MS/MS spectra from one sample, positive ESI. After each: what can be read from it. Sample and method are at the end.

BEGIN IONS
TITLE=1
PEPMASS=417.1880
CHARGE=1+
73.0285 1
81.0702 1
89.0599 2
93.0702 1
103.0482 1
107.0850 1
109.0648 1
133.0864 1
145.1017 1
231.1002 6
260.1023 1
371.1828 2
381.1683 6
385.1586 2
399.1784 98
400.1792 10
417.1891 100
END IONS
Best ion formula, uncertain: C21H30NaO7+. Another ion of the same compound would help confirm this. (p = 0.79). Retention 2.3 min.
Peak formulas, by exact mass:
  417.1891 = precursor
  399.1784 = C21H28NaO6+ loss of H2O
  231.1002 = C12H16NaO3+ loss of C9H14O4

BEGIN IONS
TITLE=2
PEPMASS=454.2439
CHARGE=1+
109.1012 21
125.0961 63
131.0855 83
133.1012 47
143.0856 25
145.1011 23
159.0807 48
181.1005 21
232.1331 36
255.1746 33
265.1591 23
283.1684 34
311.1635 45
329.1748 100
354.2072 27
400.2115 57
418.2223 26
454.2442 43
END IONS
Neutral losses: 2 H2O to 418.2223, 3 H2O to 400.2115. Candidate ion formulas, none certain: C23H36NO8+ (91% of fragment height). Assuming C23H36NO8+: main product ions: 418.2223 C23H32NO6+, 400.2115 C23H30NO5+, 354.2072 C22H28NO3+, 329.1748 C20H25O4+, 311.1635 C20H23O3+, 255.1746 C18H23O+, 232.1331 C14H18NO2+, 181.1005 C14H13+, 159.0807 C11H11O+, 143.0856 C11H11+, 133.1012 C10H13+, 125.0961 C8H13O+, 109.1012 C8H13+. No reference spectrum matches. Retention 2.3 min.

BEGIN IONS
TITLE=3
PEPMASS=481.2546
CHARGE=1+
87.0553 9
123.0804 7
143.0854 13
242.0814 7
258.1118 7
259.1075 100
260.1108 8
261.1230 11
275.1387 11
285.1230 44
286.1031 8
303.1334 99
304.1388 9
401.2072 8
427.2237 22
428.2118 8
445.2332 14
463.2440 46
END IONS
Neutral losses: H2O to 463.2440, 2 H2O to 445.2332, 3 H2O to 427.2237. Low-mass fragments fit 143.0854 C11H11+, 123.0804 C8H11O+, 87.0553 C3H7N2O+. No formula scored well. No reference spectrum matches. Retention 2.4 min.

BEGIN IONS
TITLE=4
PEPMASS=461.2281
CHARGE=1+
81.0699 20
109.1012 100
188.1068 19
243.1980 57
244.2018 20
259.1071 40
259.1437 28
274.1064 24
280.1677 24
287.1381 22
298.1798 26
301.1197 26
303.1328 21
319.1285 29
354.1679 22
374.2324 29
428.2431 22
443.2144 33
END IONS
Best ion formula, uncertain: C24H33N2O7+. A better scan would help confirm this. (p = 0.75). Retention 2.4 min.
Peak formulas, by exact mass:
  374.2324 = C22H32NO4+ loss of C2HNO3
  354.1679 = C18H26O7+•
  319.1285 = C16H19N2O5+ loss of C8H14O2
  303.1328 = C16H19N2O4+ loss of C8H14O3
  301.1197 = C16H17N2O4+ loss of C8H16O3
  298.1798 = C19H24NO2+ loss of C5H9NO5
  287.1381 = C16H19N2O3+ loss of C8H14O4
  280.1677 = C16H24O4+•
  274.1064 = C15H16NO4+ loss of C9H17NO3
  259.1437 = C15H19N2O2+
  259.1071 = C14H15N2O3+
  243.1980 = C17H25N+•
  188.1068 = C12H14NO+
  109.1012 = C8H13+
  81.0699 = C6H9+

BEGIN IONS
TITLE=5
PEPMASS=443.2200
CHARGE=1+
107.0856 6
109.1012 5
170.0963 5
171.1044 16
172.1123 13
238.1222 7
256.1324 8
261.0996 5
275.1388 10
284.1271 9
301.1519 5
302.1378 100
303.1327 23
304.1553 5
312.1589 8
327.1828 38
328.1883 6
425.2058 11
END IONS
Low-mass fragments fit 172.1123 C12H14N+, 109.1012 C8H13+, 107.0856 C8H11+. No formula scored well. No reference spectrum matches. Retention 2.4 min.

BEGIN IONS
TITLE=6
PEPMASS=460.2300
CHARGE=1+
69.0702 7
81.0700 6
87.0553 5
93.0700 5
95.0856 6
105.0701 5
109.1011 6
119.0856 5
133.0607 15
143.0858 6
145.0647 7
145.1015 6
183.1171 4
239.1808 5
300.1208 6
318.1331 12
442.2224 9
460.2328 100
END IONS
Best ion formula, uncertain: C25H34NO7+. A better scan would help confirm this. (p = 0.72). Retention 2.5 min.
Peak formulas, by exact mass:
  460.2328 = precursor
  442.2224 = C25H32NO6+ loss of H2O
  318.1331 = C17H20NO5+ loss of C8H14O2
  300.1208 = C14H20O7+•
  183.1171 = C14H15+
  145.0647 = C10H9O+
  143.0858 = C11H11+
  119.0856 = C9H11+
  109.1011 = C8H13+
  105.0701 = C8H9+
  95.0856 = C7H11+
  93.0700 = C7H9+
  81.0700 = C6H9+
  69.0702 = C5H9+

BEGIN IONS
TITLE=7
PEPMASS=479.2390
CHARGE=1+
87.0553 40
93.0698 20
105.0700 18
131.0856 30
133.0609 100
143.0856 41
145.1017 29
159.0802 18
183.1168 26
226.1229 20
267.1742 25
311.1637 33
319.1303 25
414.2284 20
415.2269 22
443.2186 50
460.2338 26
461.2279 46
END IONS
Neutral losses: H2O to 461.2279, 2 H2O to 443.2186. Candidate ion formulas, none certain: C24H35N2O8+ (91% of fragment height); C25H39N2O3S2+ (91% of fragment height). The first would be C24H34N2O8 as [M+H]+. Assuming C24H35N2O8+: fragment formulas: 461.2279 C24H33N2O7+, 443.2186 C24H31N2O6+, 319.1303 C16H19N2O5+, 311.1637 C20H23O3+, 267.1742 C19H23O+, 226.1229 C15H16NO+, 183.1168 C14H15+, 159.0802 C11H11O+, 143.0856 C11H11+, 133.0609 C4H9N2O3+, 105.0700 C8H9+, 93.0698 C7H9+, 87.0553 C3H7N2O+. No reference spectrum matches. Retention 2.6 min.

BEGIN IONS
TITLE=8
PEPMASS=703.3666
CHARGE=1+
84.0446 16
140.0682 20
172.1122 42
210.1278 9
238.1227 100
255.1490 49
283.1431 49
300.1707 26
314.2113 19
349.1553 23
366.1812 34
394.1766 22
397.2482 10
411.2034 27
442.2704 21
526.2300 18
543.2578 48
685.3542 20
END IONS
Low-mass fragments fit 172.1122 C12H14N+, 84.0446 C4H6NO+. Possible markers: 84.0446 (glutamate or glutamine fragment). No formula scored well. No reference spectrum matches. Retention 2.6 min.

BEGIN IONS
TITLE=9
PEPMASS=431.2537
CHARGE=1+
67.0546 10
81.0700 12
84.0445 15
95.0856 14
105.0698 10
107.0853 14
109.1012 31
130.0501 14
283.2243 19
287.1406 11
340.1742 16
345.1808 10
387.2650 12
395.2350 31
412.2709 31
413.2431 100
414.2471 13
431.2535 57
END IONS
Best ion formula, uncertain: C24H35N2O5+. (p = 0.84). Retention 2.6 min.
Peak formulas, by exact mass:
  431.2535 = precursor
  413.2431 = C24H33N2O4+ loss of H2O
  387.2650 = C23H35N2O3+ loss of CO2
  345.1808 = C19H25N2O4+ loss of C5H10O
  130.0501 = C5H8NO3+
  109.1012 = C8H13+
  107.0853 = C8H11+
  105.0698 = C8H9+
  95.0856 = C7H11+
  84.0445 = C4H6NO+
  81.0700 = C6H9+
  67.0546 = C5H7+

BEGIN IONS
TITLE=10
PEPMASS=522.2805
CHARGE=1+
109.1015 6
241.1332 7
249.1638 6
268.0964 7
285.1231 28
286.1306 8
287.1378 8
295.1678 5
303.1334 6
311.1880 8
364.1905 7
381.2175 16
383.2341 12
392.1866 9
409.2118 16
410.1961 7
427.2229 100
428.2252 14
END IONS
Best ion formula, uncertain: C26H40N3O8+. (p = 0.57). Retention 2.7 min.
Peak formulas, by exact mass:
  427.2229 = C24H31N2O5+ loss of C2H9NO3
  410.1961 = C24H28NO5+ loss of C2H12N2O3
  409.2118 = C24H29N2O4+ loss of C2H11NO4
  392.1866 = C24H26NO4+ loss of C2H14N2O4
  383.2341 = C23H31N2O3+ loss of C3H9NO5
  381.2175 = C23H29N2O3+ loss of C3H11NO5
  364.1905 = C23H26NO3+ loss of C3H14N2O5
  303.1334 = C16H19N2O4+
  287.1378 = C16H19N2O3+
  285.1231 = C16H17N2O3+
  268.0964 = C16H14NO3+
  249.1638 = C19H21+
  241.1332 = C15H17N2O+
  109.1015 = C8H13+

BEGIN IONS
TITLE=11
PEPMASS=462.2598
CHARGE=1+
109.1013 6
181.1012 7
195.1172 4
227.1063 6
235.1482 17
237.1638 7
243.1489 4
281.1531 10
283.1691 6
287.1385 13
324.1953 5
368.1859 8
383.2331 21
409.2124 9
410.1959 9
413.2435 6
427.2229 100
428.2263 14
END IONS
Best ion formula, uncertain: C24H36N3O6+. (p = 0.52). Retention 2.7 min.
Peak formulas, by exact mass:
  427.2229 = C24H31N2O5+ loss of H2O + NH3
  409.2124 = C24H29N2O4+ loss of 2 H2O + NH3
  383.2331 = C23H31N2O3+ loss of CH5NO3
  368.1859 = C22H26NO4+ loss of C2H10N2O2
  324.1953 = C21H26NO2+ loss of C3H10N2O4
  287.1385 = C16H19N2O3+ loss of C8H17NO3
  283.1691 = C19H23O2+ loss of C5H13N3O4
  281.1531 = C19H21O2+ loss of C5H15N3O4
  243.1489 = C15H19N2O+
  237.1638 = C18H21+
  235.1482 = C18H19+
  227.1063 = C15H15O2+
  195.1172 = C15H15+
  181.1012 = C14H13+
  109.1013 = C8H13+

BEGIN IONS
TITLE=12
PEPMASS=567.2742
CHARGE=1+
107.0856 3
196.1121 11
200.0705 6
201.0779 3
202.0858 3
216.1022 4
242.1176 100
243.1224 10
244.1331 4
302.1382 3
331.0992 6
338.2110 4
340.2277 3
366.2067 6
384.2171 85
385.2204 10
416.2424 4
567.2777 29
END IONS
Candidate ion formulas, none certain: C24H43N2O13+ (96% of fragment height). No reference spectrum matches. Retention 2.7 min.

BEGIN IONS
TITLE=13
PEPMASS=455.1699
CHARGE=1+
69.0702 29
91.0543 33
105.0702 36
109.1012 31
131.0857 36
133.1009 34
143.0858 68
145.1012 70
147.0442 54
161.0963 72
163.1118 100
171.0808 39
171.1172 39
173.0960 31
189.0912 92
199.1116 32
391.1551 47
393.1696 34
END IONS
Best ion formula, uncertain: C25H27O8+. (p = 0.59). Retention 2.7 min.
Peak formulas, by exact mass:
  393.1696 = C24H25O5+ loss of CH2O3
  391.1551 = C24H23O5+ loss of CH2O2 + H2O
  199.1116 = C14H15O+
  189.0912 = C12H13O2+
  173.0960 = C12H13O+
  171.1172 = C13H15+
  171.0808 = C12H11O+
  163.1118 = C11H15O+
  161.0963 = C11H13O+
  147.0442 = C9H7O2+
  143.0858 = C11H11+
  133.1009 = C10H13+
  109.1012 = C8H13+
  105.0702 = C8H9+
  91.0543 = C7H7+
  69.0702 = C5H9+

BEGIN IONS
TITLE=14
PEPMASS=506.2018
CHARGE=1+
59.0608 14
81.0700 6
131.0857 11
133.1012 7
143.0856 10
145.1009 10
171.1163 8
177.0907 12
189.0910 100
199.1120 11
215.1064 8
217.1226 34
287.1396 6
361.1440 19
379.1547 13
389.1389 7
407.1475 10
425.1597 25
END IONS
Candidate ion formulas, none certain: C25H32NO10+ (91% of fragment height). Assuming C25H32NO10+: main product ions: 425.1597 C24H25O7+, 407.1475 C24H23O6+, 389.1389 C24H21O5+, 379.1547 C23H23O5+, 361.1440 C23H21O4+, 217.1226 C14H17O2+, 215.1064 C14H15O2+, 199.1120 C14H15O+, 189.0910 C12H13O2+, 177.0907 C11H13O2+, 171.1163 C13H15+, 143.0856 C11H11+, 133.1012 C10H13+, 81.0700 C6H9+. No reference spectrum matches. Retention 2.7 min.

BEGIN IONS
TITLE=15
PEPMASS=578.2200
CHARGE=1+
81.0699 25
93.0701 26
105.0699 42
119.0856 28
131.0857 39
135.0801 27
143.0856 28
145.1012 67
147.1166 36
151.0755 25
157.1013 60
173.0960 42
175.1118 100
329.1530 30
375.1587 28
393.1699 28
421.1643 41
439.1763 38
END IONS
Low-mass fragments fit 157.1013 C12H13+, 147.1166 C11H15+, 143.0856 C11H11+, 119.0856 C9H11+, 105.0699 C8H9+, 93.0701 C7H9+, 81.0699 C6H9+. Candidate ion formulas, none certain: C32H36NO7S+ (100% of fragment height). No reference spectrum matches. Retention 2.7 min.

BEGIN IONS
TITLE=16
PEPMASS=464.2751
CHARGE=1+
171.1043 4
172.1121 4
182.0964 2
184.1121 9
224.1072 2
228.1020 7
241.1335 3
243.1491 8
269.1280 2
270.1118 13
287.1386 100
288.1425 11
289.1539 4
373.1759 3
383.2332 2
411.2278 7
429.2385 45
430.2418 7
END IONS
Ion C24H38N3O6+, likely [M+NH4]+ of C24H34N2O6; structure open. (p = 0.84). Retention 2.7 min.
Peak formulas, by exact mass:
  429.2385 = C24H33N2O5+ loss of H2O + NH3
  411.2278 = C24H31N2O4+ loss of 2 H2O + NH3
  287.1386 = C16H19N2O3+ loss of C8H19NO3
  243.1491 = C15H19N2O+
  228.1020 = C14H14NO2+
  184.1121 = C13H14N+

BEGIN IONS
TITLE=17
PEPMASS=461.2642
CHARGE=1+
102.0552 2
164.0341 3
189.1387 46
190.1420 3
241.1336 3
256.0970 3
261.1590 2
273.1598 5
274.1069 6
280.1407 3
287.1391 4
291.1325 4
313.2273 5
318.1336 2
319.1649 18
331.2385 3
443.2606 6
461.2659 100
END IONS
Best ion formula, uncertain: C25H37N2O6+. Another ion of the same compound would help confirm this. (p = 0.88). Retention 2.7 min.
Peak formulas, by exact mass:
  461.2659 = precursor
  331.2385 = C20H31N2O2+ loss of C5H6O4
  319.1649 = C17H23N2O4+ loss of C8H14O2
  318.1336 = C17H20NO5+ loss of C8H17NO
  313.2273 = C20H29N2O+ loss of C5H8O5
  287.1391 = C16H19N2O3+ loss of C9H18O3
  274.1069 = C15H16NO4+ loss of C10H21NO2
  273.1598 = C16H21N2O2+ loss of C9H16O4
  261.1590 = C15H21N2O2+
  256.0970 = C15H14NO3+
  241.1336 = C15H17N2O+
  189.1387 = C12H17N2+
  164.0341 = C8H6NO3+
  102.0552 = C4H8NO2+

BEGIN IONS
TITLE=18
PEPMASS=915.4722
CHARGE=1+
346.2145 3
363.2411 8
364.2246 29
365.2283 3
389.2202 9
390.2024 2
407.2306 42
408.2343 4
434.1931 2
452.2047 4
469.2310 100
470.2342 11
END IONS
Best ion formula, uncertain: C48H68N4NaO12+. (p = 0.51). Retention 2.7 min.
Peak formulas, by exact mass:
  363.2411 = C22H32N2NaO+

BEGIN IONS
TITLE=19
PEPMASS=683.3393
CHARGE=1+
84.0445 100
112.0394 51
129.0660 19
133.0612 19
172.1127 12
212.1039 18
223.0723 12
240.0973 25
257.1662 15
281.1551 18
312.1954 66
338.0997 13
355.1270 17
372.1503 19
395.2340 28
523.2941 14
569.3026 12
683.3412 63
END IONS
Low-mass fragments fit 172.1127 C12H14N+, 129.0660 C5H9N2O2+, 112.0394 C5H6NO2+, 84.0445 C4H6NO+. Possible markers: 84.0445 (glutamate or glutamine fragment). No formula scored well. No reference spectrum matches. Retention 2.7 min.

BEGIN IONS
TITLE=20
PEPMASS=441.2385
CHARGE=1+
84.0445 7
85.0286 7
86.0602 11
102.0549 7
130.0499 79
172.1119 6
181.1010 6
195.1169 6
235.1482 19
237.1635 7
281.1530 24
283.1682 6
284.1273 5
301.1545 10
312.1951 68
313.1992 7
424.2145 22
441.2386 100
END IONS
Ion C25H33N2O5+, likely [M+H]+ of C25H32N2O5; structure open. (p = 0.82). Retention 2.7 min.
Peak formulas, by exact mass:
  441.2386 = precursor
  312.1951 = C20H26NO2+ loss of C5H7NO3
  301.1545 = C17H21N2O3+ loss of C8H12O2
  284.1273 = C17H18NO3+ loss of C8H15NO2
  283.1682 = C19H23O2+ loss of C6H10N2O3
  281.1530 = C19H21O2+ loss of C6H12N2O3
  237.1635 = C18H21+
  235.1482 = C18H19+
  195.1169 = C15H15+
  181.1010 = C14H13+
  172.1119 = C12H14N+
  130.0499 = C5H8NO3+
  102.0549 = C4H8NO2+
  86.0602 = C4H8NO+
  85.0286 = C4H5O2+
  84.0445 = C4H6NO+

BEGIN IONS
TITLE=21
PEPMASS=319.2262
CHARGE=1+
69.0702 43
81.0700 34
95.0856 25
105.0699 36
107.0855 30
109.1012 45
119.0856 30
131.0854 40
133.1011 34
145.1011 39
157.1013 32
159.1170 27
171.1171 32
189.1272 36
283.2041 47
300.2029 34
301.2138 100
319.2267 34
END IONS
Ion formula C20H31O3+; adduct and structure open. (p = 1.00). Retention 2.8 min.
Peak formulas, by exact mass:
  319.2267 = precursor
  189.1272 = C13H17O+ loss of C7H14O2
  171.1171 = C13H15+ loss of C7H16O3
  159.1170 = C12H15+ loss of C8H16O3
  157.1013 = C12H13+ loss of C8H18O3
  133.1011 = C10H13+ loss of C10H18O3
  119.0856 = C9H11+
  109.1012 = C8H13+
  107.0855 = C8H11+
  105.0699 = C8H9+
  95.0856 = C7H11+
  81.0700 = C6H9+
  69.0702 = C5H9+

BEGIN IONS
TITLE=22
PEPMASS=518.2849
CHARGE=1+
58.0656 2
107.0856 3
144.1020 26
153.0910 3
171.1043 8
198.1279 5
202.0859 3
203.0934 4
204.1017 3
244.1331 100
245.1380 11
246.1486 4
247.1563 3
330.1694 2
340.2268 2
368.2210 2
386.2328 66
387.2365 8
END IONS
Low-mass fragments fit 144.1020 C7H14NO2+. Candidate ion formulas, none certain: C27H40N3O7+ (100% of fragment height). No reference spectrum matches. Retention 2.8 min.

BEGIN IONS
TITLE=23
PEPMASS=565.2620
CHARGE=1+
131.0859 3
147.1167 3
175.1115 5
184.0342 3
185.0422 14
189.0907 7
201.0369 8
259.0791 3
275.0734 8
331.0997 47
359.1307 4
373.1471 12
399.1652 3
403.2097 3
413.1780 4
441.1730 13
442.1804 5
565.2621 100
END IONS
Best ion formula, uncertain: C27H42NaO11+. (p = 0.82). Retention 2.8 min.
Peak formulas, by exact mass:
  565.2621 = precursor
  441.1730 = C19H30NaO10+ loss of C8H12O
  413.1780 = C18H30NaO9+ loss of C9H12O2
  403.2097 = C21H32NaO6+ loss of C6H10O5
  399.1652 = C19H27O9+ loss of C8H15NaO2
  373.1471 = C15H26NaO9+ loss of C12H16O2
  359.1307 = C14H24NaO9+
  331.0997 = C12H20NaO9+
  275.0734 = C9H16NaO8+
  259.0791 = C9H16NaO7+
  201.0369 = C6H10NaO6+
  189.0907 = C12H13O2+
  185.0422 = C6H10NaO5+
  175.1115 = C12H15O+
  147.1167 = C11H15+

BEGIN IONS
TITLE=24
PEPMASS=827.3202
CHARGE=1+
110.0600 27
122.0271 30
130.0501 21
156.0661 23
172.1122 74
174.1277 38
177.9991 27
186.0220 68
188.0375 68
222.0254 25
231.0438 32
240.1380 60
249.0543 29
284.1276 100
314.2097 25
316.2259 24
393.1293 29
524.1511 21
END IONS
Low-mass fragments fit 174.1277 C12H16N+, 172.1122 C12H14N+, 156.0661 C7H10NO3+, 130.0501 C5H8NO3+, 110.0600 C6H8NO+. No formula scored well. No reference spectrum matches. Retention 2.8 min.

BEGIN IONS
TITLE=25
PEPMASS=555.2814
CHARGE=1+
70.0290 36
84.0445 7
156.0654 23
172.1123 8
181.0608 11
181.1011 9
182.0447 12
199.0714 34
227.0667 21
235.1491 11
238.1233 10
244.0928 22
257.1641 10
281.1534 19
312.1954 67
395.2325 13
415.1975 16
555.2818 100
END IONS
Low-mass fragments fit 172.1123 C12H14N+, 156.0654 C7H10NO3+, 84.0445 C4H6NO+, 70.0290 C3H4NO+. Candidate ion formulas, none certain: C29H39N4O7+ (100% of fragment height). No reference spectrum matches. Retention 2.8 min.

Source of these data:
Source given for the study: environmental samples
MS platform: Q Exactive
Preparation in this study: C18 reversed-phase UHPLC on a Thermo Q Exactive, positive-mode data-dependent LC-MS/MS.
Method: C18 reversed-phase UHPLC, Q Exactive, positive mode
Study: EMP 500 Metabolomics
